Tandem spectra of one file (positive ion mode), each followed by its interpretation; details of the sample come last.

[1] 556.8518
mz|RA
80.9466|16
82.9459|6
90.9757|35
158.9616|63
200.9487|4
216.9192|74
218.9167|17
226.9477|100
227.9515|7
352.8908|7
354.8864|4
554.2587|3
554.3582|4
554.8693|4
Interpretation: Likely inorganic or metal-containing ion. Retention time: 658 s.

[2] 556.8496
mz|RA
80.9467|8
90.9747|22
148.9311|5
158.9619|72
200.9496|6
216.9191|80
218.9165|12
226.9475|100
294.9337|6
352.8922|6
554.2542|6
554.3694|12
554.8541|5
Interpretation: Likely inorganic or metal-containing ion. Retention time: 619 s.

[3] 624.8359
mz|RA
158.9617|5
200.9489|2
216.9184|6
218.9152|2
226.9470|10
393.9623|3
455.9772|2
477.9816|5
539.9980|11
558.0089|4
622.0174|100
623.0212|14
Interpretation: Likely inorganic or metal-containing ion. Retention time: 619 s.

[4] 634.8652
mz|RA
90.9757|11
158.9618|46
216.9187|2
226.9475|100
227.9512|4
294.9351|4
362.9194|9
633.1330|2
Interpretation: Likely inorganic or metal-containing ion. Retention time: 652 s.

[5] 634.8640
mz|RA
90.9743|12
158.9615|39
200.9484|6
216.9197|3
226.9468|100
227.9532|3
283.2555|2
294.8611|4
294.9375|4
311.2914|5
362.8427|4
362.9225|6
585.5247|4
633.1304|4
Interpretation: Likely inorganic or metal-containing ion. Retention time: 619 s.

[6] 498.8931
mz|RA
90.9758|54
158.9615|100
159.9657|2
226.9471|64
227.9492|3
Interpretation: Likely inorganic or metal-containing ion. Retention time: 646 s.

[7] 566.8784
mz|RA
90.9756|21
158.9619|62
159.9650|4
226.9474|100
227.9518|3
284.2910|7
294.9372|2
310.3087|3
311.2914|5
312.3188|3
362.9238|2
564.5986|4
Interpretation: Likely inorganic or metal-containing ion. Retention time: 647 s.

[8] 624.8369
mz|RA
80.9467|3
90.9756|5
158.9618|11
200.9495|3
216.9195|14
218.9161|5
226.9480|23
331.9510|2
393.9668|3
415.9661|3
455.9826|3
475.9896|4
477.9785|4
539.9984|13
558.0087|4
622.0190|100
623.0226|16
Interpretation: Likely inorganic or metal-containing ion. Retention time: 655 s.

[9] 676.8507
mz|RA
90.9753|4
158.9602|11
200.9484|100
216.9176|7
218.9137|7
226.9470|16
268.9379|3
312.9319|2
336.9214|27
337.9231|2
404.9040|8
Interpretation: Likely inorganic or metal-containing ion. Retention time: 639 s.

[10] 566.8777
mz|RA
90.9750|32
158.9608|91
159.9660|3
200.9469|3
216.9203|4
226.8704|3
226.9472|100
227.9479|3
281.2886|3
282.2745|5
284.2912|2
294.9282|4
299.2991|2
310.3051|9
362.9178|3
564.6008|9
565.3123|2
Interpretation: Likely inorganic or metal-containing ion. Retention time: 614 s.

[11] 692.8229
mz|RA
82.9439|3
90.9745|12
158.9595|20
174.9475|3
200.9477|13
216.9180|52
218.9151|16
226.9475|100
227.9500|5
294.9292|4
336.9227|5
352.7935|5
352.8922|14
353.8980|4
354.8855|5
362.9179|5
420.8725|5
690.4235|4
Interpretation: Likely inorganic or metal-containing ion. Retention time: 602 s.

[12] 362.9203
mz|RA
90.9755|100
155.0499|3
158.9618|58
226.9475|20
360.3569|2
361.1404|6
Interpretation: Likely inorganic or metal-containing ion. Retention time: 643 s.

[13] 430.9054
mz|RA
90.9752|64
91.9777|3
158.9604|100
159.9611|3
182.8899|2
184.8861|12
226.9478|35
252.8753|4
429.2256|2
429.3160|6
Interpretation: Likely inorganic or metal-containing ion. Retention time: 602 s.

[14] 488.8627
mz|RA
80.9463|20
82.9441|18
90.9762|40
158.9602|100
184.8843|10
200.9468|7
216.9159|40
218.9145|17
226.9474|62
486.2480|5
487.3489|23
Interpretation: Likely inorganic or metal-containing ion. Retention time: 609 s.

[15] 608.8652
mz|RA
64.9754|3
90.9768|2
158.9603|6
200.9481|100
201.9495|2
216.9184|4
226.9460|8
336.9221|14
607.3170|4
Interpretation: Likely inorganic or metal-containing ion. Retention time: 632 s.

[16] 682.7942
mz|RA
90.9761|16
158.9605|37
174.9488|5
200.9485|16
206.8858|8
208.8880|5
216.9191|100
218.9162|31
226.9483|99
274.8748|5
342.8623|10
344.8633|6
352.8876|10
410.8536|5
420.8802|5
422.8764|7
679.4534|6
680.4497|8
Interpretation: Likely inorganic or metal-containing ion. Retention time: 646 s.

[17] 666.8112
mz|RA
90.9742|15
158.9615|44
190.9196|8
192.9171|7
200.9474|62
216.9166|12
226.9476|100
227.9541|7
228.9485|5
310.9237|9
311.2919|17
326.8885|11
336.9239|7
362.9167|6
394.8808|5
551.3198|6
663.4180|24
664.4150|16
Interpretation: Likely inorganic or metal-containing ion. Retention time: 627 s.

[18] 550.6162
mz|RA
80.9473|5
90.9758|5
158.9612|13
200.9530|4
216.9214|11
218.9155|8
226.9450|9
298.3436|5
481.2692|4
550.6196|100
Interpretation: Likely inorganic or metal-containing ion. Retention time: 624 s.

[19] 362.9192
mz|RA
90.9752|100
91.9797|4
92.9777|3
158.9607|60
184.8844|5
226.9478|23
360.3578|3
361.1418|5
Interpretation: Likely inorganic or metal-containing ion. Retention time: 609 s.

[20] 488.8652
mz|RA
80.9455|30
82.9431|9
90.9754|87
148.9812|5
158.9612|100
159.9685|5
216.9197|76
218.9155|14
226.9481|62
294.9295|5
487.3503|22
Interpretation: Likely inorganic or metal-containing ion. Retention time: 647 s.

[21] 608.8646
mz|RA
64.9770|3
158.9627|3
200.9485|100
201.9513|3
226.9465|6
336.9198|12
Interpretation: Likely inorganic or metal-containing ion. Retention time: 599 s.

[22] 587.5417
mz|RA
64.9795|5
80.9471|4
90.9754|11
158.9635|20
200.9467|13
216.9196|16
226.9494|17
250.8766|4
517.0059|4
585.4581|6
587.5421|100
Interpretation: Likely inorganic or metal-containing ion. Retention time: 663 s.

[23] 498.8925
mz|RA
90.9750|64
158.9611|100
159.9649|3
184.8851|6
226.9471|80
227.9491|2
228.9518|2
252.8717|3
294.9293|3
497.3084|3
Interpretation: Likely inorganic or metal-containing ion. Retention time: 617 s.

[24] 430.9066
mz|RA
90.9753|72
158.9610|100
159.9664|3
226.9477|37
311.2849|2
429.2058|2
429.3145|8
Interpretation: Likely inorganic or metal-containing ion. Retention time: 635 s.

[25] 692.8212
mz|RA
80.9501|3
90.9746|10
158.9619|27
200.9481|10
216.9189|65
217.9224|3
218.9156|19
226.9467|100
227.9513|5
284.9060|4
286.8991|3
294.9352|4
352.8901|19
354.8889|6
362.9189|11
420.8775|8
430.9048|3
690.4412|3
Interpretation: Likely inorganic or metal-containing ion. Retention time: 632 s.

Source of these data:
Source given for the study: Marine Sediment
MS platform: impact
Material: marine reef sediment
Method: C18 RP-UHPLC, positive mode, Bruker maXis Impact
Extract: 50% methanol
Study: SEED Sediment Samples Dec 2018
